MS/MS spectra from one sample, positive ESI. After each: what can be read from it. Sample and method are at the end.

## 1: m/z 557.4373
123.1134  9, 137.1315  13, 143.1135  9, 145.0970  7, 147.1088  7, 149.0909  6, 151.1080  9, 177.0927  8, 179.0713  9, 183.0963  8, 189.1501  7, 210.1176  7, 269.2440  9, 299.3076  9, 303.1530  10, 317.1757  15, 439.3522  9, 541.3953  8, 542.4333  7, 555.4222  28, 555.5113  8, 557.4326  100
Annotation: Fragments with one fitting formula: 149.0909 C5H13N2O3+, 145.0970 C6H13N2O2+, 137.1315 C10H17+. Retention time: 597 s.

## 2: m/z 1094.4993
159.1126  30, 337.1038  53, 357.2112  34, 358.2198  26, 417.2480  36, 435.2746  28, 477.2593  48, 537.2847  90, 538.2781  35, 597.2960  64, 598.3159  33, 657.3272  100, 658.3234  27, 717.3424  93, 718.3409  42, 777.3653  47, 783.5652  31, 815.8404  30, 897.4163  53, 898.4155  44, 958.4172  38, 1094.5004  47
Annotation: Fragments with one fitting formula: 159.1126 C7H15N2O2+. Retention time: 377 s.

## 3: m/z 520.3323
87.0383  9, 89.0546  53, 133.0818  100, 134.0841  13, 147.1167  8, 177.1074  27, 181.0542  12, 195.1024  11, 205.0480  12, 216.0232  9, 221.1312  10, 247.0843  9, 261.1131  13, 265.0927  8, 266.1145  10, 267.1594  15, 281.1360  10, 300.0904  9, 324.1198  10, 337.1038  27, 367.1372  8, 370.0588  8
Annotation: Tentative composition C22H50NO12+. Some main peaks are unassigned, so the spectrum may be mixed. Retention time: 206 s.

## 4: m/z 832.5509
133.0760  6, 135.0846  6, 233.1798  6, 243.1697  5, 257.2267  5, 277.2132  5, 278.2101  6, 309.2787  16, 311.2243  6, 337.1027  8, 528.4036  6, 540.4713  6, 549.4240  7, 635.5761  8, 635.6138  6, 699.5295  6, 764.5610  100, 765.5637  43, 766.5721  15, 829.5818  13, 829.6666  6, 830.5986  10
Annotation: Fragments with one fitting formula: 133.0760 C8H9N2+. Retention time: 655 s.

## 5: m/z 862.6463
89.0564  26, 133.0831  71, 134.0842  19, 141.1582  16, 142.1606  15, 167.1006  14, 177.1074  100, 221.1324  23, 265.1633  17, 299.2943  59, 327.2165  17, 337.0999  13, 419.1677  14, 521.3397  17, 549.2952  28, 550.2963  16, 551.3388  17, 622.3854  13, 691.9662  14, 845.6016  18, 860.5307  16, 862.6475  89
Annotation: Tentative composition C43H92NO15+. A better scan would help confirm this. Some main peaks are unassigned, so the spectrum may be mixed. Retention time: 508 s.

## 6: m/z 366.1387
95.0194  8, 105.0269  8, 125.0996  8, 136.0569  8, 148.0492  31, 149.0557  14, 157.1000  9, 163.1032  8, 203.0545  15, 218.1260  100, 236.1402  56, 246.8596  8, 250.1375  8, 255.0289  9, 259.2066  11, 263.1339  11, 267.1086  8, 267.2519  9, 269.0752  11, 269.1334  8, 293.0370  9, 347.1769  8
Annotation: Fragments with one fitting formula: 157.1000 C12H13+. Retention time: 215 s.

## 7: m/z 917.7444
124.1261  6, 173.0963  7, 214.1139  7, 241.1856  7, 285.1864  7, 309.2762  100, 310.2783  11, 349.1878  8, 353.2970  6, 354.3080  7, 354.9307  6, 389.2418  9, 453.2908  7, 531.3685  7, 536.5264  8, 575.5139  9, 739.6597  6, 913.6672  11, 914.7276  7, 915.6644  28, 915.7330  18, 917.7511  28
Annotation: Tentative composition C59H98NO6+. The selected precursor is its M+1 isotope peak. Retention time: 764 s.

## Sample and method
Sample origin: Homo sapiens
MS platform: maXis
Study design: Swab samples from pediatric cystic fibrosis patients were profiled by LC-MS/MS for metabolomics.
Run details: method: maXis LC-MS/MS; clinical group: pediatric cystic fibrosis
Data set: Pediatric CF samples
Tags: Cystic fibrosis, pediatric
